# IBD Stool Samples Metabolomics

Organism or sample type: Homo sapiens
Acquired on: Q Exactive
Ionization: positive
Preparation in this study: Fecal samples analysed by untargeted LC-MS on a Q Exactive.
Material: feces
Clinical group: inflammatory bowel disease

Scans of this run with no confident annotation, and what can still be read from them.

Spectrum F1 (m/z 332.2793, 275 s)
67.0546 (5, C5H7+), 69.0702 (3), 81.0701 (10, C6H9+), 83.0857 (2), 86.0966 (8), 93.0701 (3), 95.0856 (11, C7H11+), 109.1014 (8, C8H13+), 121.1014 (5, C9H13+), 123.0443 (4), 123.1171 (4), 133.1016 (2), 135.1172 (3), 147.1171 (2), 149.0964 (100, C10H13O+ (C8H25NO3 lost)), 149.1328 (2), 150.0997 (7), 161.1327 (3), 189.1280 (3), 243.2108 (3), 261.2215 (7, C18H29O+ (H9NO3 lost)), 279.2321 (21, C18H31O2+ (2 H2O + NH3 lost)), 280.2354 (3), 288.1595 (5), 297.2426 (7, C18H33O3+ (H2O + NH3 lost)), 298.2457 (2), 315.2320 (3)
ID: Ion C18H38NO4+, likely [M+NH4]+ of C18H34O4; structure open. A better scan would help confirm this. Confidence 0.91.

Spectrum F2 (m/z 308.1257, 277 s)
57.0704 (4, C4H9+), 59.0497 (4, C3H7O+), 65.9312 (3), 67.0545 (5, C5H7+), 69.0702 (7, C5H9+), 81.0335 (4, C5H5O+), 81.0701 (13, C6H9+), 83.0858 (6, C6H11+), 91.8899 (11), 93.0702 (8, C7H9+), 95.0497 (4, C6H7O+), 95.0856 (19, C7H11+), 97.1010 (5, C7H13+), 99.0443 (6, C5H7O2+), 101.0596 (4, C5H9O2+), 105.0702 (6, C8H9+), 109.1014 (9, C8H13+ (C9H6NNaO3 lost)), 111.0805 (8, C7H11O+ (C10H8NNaO2 lost)), 121.1016 (9, C9H13+ (C8H6NNaO3 lost)), 123.0808 (5, C8H11O+ (C9H8NNaO2 lost)), 123.1171 (7, C9H15+ (C8H4NNaO3 lost)), 135.1171 (9, C10H15+ (C7H4NNaO3 lost)), 147.0809 (8, C10H11O+ (C7H8NNaO2 lost)), 151.0757 (10, C9H11O2+ (C8H8NNaO lost)), 151.1118 (6, C10H15O+ (C7H4NNaO2 lost)), 154.1230 (8, C9H16NO+ (C8H3NaO2 lost)), 155.8679 (4), 163.0392 (28, C9H7O3+ (C8H12NNa lost)), 182.9142 (5), 251.0704 (20), 258.9993 (4), 308.1262 (100, precursor)
ID: Ion formula probably C17H19NNaO3+. Confidence 0.52.

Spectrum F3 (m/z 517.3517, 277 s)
69.0703 (6, C5H9+), 81.0701 (10, C6H9+), 89.0598 (20), 91.8885 (8), 95.0857 (12, C7H11+), 107.0859 (14, C8H11+), 109.1014 (14, C8H13+), 119.0861 (6, C9H11+), 123.1171 (8, C9H15+), 133.0864 (7), 133.1015 (10, C10H13+), 134.0902 (7), 145.1017 (6, C11H13+), 147.1174 (7, C11H15+), 159.1175 (10, C12H15+), 163.1484 (6, C12H19+), 165.0915 (33, C10H13O2+), 166.0948 (12), 175.1486 (7, C13H19+), 203.0536 (6, C6H12NaO6+), 203.1798 (7, C15H23+), 206.9971 (6), 215.1798 (8, C16H23+), 262.2534 (7), 383.3319 (9, C27H43O+ (C2H7NaO5 lost)), 401.3417 (21, C27H45O2+ (C2H5NaO4 lost)), 402.3462 (6), 413.2382 (11), 431.2472 (12), 449.2572 (16), 463.2881 (8), 467.2685 (14), 484.3149 (6), 512.3837 (6), 512.5453 (6), 517.3515 (100, precursor)
ID: Ion formula probably C29H50NaO6+. Another ion of the same compound would help confirm this. Confidence 0.73.

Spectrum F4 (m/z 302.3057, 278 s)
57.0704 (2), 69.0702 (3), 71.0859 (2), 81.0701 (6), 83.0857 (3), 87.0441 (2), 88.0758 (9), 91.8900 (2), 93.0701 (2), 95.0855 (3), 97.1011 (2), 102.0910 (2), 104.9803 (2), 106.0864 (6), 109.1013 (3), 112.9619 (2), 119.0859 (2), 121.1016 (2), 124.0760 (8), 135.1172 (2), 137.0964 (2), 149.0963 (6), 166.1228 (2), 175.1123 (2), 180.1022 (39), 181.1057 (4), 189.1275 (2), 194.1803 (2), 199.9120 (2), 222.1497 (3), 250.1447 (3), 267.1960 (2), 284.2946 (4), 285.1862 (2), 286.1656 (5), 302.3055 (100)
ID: Composition C18H40NO2+; not identified further.

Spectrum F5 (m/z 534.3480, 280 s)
69.0703 (13, C5H9+), 81.0701 (25, C6H9+), 91.8888 (26), 93.0702 (11, C7H9+), 95.0857 (32, C7H11+), 97.0649 (9, C6H9O+), 107.0857 (14, C8H11+), 109.1014 (17, C8H13+), 119.0857 (14, C9H11+), 133.1018 (11, C10H13+), 145.1017 (19, C11H13+), 147.1172 (22, C11H15+), 149.1330 (11, C11H17+), 157.1014 (9, C12H13+), 159.1170 (20, C12H15+), 161.1327 (15, C12H17+), 165.0913 (19, C10H13O2+), 173.1328 (10, C13H17+), 175.1481 (9, C13H19+), 185.1337 (9, C14H17+), 199.1487 (14, C15H19+), 201.1645 (11, C15H21+), 213.1644 (18, C16H21+), 215.1797 (14, C16H23+), 227.1799 (12, C17H23+), 241.1956 (9, C18H25+), 255.2114 (17, C19H27+), 365.3208 (18), 383.3309 (100), 384.3336 (33), 401.3416 (81), 402.3455 (27), 463.2878 (58, C27H43O4S+ (H9NO3 lost)), 464.2910 (23), 481.2997 (13, C27H45O5S+ (2 H2O + NH3 lost)), 534.3505 (8, precursor)
ID: Ion C27H52NO7S+, likely [M+NH4]+ of C27H48O7S; structure open. Confidence 0.95.
Ranked candidates for C27H48O7S [M+NH4]+: CC(CCCC(C)C1CCC2C3C(O)CC4CC(O)CCC4(C)C3CC(O)C12C)COS(=O)(=O)O (in silico) (13%) | none of these (87%)

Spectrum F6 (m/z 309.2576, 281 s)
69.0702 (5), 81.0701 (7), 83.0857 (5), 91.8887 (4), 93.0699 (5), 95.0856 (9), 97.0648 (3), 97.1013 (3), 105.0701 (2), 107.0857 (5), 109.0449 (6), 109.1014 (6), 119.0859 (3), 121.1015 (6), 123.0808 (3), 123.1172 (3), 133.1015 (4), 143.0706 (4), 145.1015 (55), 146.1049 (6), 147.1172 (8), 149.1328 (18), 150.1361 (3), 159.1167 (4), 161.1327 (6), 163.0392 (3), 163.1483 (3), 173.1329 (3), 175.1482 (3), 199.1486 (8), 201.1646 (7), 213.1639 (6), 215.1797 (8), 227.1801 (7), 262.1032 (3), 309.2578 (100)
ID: Tentative formulas, best first: C23H33+ (91% of fragment height). If C23H33+: fragment formulas: 227.1801 C17H23+, 215.1797 C16H23+, 213.1639 C16H21+, 201.1646 C15H21+, 199.1486 C15H19+, 175.1482 C13H19+, 173.1329 C13H17+, 163.1483 C12H19+, 161.1327 C12H17+, 159.1167 C12H15+, 149.1328 C11H17+, 147.1172 C11H15+, 145.1015 C11H13+, 133.1015 C10H13+, 123.1172 C9H15+, 121.1015 C9H13+, 119.0859 C9H11+, 109.1014 C8H13+, 107.0857 C8H11+, 105.0701 C8H9+, 97.1013 C7H13+, 95.0856 C7H11+, 93.0699 C7H9+, 83.0857 C6H11+, 81.0701 C6H9+, 69.0702 C5H9+.

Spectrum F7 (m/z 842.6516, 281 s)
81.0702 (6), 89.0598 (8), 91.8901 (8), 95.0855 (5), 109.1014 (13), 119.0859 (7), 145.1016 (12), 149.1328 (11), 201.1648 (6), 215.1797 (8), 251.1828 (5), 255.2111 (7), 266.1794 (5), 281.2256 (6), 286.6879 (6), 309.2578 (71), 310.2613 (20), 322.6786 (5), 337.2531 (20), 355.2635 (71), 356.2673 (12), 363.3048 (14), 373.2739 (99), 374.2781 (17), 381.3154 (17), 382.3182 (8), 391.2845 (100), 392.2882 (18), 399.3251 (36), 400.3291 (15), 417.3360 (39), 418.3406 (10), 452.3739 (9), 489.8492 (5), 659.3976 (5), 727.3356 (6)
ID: Fragments with one fitting formula: 149.1328 C11H17+, 145.1016 C11H13+, 119.0859 C9H11+, 109.1014 C8H13+, 89.0598 C4H9O2+, 81.0702 C6H9+.

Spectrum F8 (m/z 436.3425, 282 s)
67.0547 (16, C5H7+), 81.0700 (22, C6H9+), 83.0858 (13, C6H11+), 93.0700 (17, C7H9+), 95.0856 (34, C7H11+), 107.0858 (20, C8H11+), 109.1015 (21, C8H13+), 113.0963 (13, C7H13O+), 128.1073 (28, C7H14NO+), 135.1171 (18, C10H15+), 145.1015 (34, C11H13+), 149.0964 (20, C10H13O+), 157.1015 (17, C12H13+), 159.1173 (13, C12H15+), 165.0913 (100, C10H13O2+), 166.0944 (14), 185.1329 (13, C14H17+), 191.1071 (14, C12H15O2+), 195.1178 (13, C15H15+), 201.1645 (12, C15H21+), 205.1230 (23, C13H17O2+), 239.1797 (21, C18H23+ (C8H23NO4 lost)), 273.1850 (13), 283.2057 (23), 309.2586 (20, C23H33+ (C3H13NO4 lost)), 355.2641 (18, C24H35O2+ (C2H11NO2 lost)), 365.2844 (49, C26H37O+ (H9NO3 lost)), 366.2878 (20), 373.2736 (31, C24H37O3+ (C2H9NO lost)), 383.2952 (30, C26H39O2+ (2 H2O + NH3 lost)), 391.2855 (14, C24H39O4+ (C2H7N lost)), 401.2334 (37), 401.3066 (13, C26H41O3+ (H2O + NH3 lost)), 402.2381 (12), 417.3116 (22), 418.3150 (14)
ID: Ion formula probably C26H46NO4+. Confidence 0.84.
Ranked candidates for C26H42O4 [M+NH4]+: Maxacalcitol, C=C1C(=CC=C2CCCC3(C)C2CCC3C(C)OCCC(C)(C)O)CC(O)CC1O (30%) | C=C1C(=CC=C2CCCC3(C)C2CCC3C(C)COCC(C)(C)O)CC(O)CC1O (7%) | CCC(CCCC(=O)O)C1CC(=O)CC2CCC3C4CCC(O)C4(C)CCC3C21C (4%) | CCCC(CCC(=O)O)C1CC(=O)CC2CCC3C4CCC(O)C4(C)CCC3C21C (3%) | none of these (56%)

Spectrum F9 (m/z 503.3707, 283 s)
57.0738 (3), 61.9094 (4), 67.0548 (5, C5H7+), 81.0701 (11, C6H9+), 91.8883 (6), 93.0701 (5, C7H9+), 95.0856 (6, C7H11+), 109.1015 (7, C8H13+), 116.0708 (6), 119.0858 (6, C9H11+), 140.0687 (6), 144.9349 (4), 145.1012 (5, C11H13+), 149.0962 (4, C10H13O+), 157.1018 (5, C12H13+), 165.0914 (10, C10H13O2+), 184.9896 (4), 197.0639 (7), 321.1509 (4), 331.6921 (5), 382.3418 (5), 435.2490 (7), 503.3707 (100, precursor)
ID: Ion C29H52NaO5+, likely [M+Na]+ of C29H52O5; structure open. Another ion of the same compound would help confirm this. Confidence 0.76.

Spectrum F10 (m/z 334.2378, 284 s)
69.0702 (2), 81.0701 (2), 85.0649 (2), 86.0966 (67, C5H12N+), 87.1000 (5), 91.8893 (1), 95.0857 (3, C7H11+), 97.0649 (2), 99.0442 (1), 107.0857 (1), 109.1013 (2), 112.0756 (2), 123.0444 (8, C7H7O2+), 123.0808 (2), 149.0961 (1), 151.0754 (1), 163.0756 (2), 165.0913 (18, C10H13O2+ (C10H19NO lost)), 177.0913 (2), 203.1074 (4, C13H15O2+ (C7H17NO lost)), 205.0865 (3), 205.1227 (5, C13H17O2+ (C7H15NO lost)), 217.1228 (1), 243.1381 (10), 261.1487 (12, C16H21O3+ (C4H11N lost)), 262.1521 (2), 271.1693 (2), 281.1543 (2), 289.1434 (2), 299.1640 (3), 317.1743 (4), 334.2379 (100, precursor)
ID: Ion formula probably C20H32NO3+. Confidence 0.67.

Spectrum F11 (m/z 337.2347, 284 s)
62.0605 (1), 69.0702 (1, C5H9+), 70.8829 (1), 75.0866 (1), 81.0337 (1, C5H5O+), 81.0702 (1, C6H9+), 85.0285 (1, C4H5O2+), 86.0967 (1), 87.0440 (1, C4H7O2+), 91.8900 (2), 95.0493 (1, C6H7O+), 95.0857 (2, C7H11+), 97.0651 (1, C6H9O+), 101.0598 (1, C5H9O2+), 109.1014 (1, C8H13+), 111.0807 (1, C7H11O+), 115.0755 (1, C6H11O2+), 119.0855 (1, C9H11+), 121.1014 (1, C9H13+), 123.1168 (1, C9H15+), 143.0701 (2, C7H11O3+ (C11H23NaO lost)), 149.0228 (1), 165.0912 (15, C10H13O2+ (C8H21NaO2 lost)), 166.0947 (2), 180.1392 (1), 197.0940 (1), 198.9625 (1), 205.1226 (2), 255.1758 (1), 262.1524 (1), 267.0653 (2), 283.2909 (1), 321.6650 (1), 337.2352 (100, precursor)
ID: Ion formula probably C18H34NaO4+. A better scan would help confirm this. Confidence 0.69.

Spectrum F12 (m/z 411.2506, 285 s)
69.0702 (1, C5H9+), 74.0967 (1), 75.9653 (1), 81.0338 (1, C5H5O+), 81.0701 (2, C6H9+), 89.0599 (2), 93.0700 (1, C7H9+), 95.0492 (2, C6H7O+), 95.0859 (1, C7H11+), 99.0442 (1, C5H7O2+), 105.0700 (1, C8H9+), 109.1015 (2, C8H13+), 127.0759 (1, C7H11O2+), 127.1122 (1, C8H15O+), 133.0864 (2), 133.1015 (1, C10H13+), 135.1174 (1, C10H15+), 141.0554 (1, C7H9O3+), 151.0757 (2, C9H11O2+), 155.0706 (6, C8H11O3+), 165.0912 (2, C10H13O2+), 173.0815 (2, C8H13O4+), 213.7967 (1), 217.9731 (1), 229.1231 (1, C15H17O2+ (C9H19NaO2 lost)), 248.0711 (1), 259.2280 (1, C15H31O3+ (C9H5NaO lost)), 263.1603 (1), 347.2216 (2, C21H31O4+ (C3H5Na lost)), 348.2248 (2), 357.2702 (1), 411.2509 (100, precursor)
ID: Ion formula probably C24H36NaO4+. Confidence 0.84.
Ranked candidates for C24H36O4 [M+Na]+: 3,12-Diketocholanic acid, CC(CCC(=O)O)C1CCC2C3CCC4CC(=O)CCC4(C)C3CC(=O)C12C (10%) | 7alpha-hydroxy-3-oxochol-4-en-24-oate, CC(CCC(=O)O)C1CCC2C3C(O)CC4=CC(=O)CCC4(C)C3CCC12C (7%) | none of these (83%)

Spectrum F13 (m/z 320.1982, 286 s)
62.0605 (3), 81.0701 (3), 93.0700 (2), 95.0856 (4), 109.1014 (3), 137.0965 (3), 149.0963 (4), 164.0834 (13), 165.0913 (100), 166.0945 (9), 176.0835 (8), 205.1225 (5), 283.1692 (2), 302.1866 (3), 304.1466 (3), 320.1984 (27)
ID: Tentative formulas, best first: C15H31NO4P+ (85% of fragment height); C17H26N3O3+ (90% of fragment height). The first would be C15H30NO4P as [M+H]+.

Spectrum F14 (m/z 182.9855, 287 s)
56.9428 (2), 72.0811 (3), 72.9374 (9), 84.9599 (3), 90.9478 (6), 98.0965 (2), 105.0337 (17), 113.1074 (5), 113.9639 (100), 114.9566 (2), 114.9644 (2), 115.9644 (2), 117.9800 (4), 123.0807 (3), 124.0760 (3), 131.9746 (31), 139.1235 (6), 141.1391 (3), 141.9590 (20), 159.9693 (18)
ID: Likely inorganic or metal-containing ion. Confidence 0.80.

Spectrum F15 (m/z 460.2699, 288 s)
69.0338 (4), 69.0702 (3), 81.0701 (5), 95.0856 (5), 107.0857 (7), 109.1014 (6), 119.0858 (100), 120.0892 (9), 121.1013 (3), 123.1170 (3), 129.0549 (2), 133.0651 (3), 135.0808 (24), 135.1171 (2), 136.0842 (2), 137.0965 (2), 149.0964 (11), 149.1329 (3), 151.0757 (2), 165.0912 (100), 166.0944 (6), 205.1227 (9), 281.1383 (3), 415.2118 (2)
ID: Tentative formulas, best first: C26H38NO6+ (91% of fragment height). If C26H38NO6+: fragments: 205.1227 C13H17O2+, 165.0912 C10H13O2+, 149.0964 C10H13O+, 135.0808 C9H11O+, 119.0858 C9H11+, 109.1014 C8H13+, 107.0857 C8H11+, 95.0856 C7H11+, 81.0701 C6H9+, 69.0338 C4H5O+. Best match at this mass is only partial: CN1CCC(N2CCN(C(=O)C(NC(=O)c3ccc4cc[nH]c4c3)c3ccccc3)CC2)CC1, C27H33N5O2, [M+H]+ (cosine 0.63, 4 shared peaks). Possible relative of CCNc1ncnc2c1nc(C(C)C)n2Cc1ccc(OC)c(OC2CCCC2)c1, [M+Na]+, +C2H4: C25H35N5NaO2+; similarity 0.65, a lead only.

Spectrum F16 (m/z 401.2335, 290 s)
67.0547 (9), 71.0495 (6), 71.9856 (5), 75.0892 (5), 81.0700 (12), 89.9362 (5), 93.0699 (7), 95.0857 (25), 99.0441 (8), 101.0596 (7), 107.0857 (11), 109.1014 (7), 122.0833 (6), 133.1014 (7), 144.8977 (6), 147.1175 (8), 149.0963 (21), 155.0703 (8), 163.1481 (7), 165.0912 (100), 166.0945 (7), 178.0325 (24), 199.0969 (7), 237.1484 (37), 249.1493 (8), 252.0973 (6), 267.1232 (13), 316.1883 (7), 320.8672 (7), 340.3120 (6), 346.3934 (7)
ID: Fragments with one fitting formula: 163.1481 C12H19+, 155.0703 C8H11O3+, 149.0963 C10H13O+, 147.1175 C11H15+, 133.1014 C10H13+, 109.1014 C8H13+, 107.0857 C8H11+, 101.0596 C5H9O2+, 99.0441 C5H7O2+, 95.0857 C7H11+, 93.0699 C7H9+, 81.0700 C6H9+, 71.0495 C4H7O+, 67.0547 C5H7+. Tentative formulas, best first: C24H33O5+ (82% of fragment height).
